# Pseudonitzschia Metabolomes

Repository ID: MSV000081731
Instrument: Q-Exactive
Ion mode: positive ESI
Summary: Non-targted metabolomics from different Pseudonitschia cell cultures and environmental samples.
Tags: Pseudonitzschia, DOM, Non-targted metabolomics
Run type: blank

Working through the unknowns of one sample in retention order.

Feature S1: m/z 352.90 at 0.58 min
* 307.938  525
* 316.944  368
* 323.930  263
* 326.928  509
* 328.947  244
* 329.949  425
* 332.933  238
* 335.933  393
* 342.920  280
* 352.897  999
Reads as inorganic or metal-containing ion. (p = 0.65)

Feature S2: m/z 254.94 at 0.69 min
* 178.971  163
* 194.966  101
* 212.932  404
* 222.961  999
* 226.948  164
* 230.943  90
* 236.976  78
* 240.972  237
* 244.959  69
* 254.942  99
Reads as inorganic or metal-containing ion. (p = 0.65)

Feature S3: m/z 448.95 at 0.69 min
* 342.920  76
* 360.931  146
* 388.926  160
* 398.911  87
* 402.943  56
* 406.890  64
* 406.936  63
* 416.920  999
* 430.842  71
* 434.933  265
Reads as inorganic or metal-containing ion. (p = 0.65)
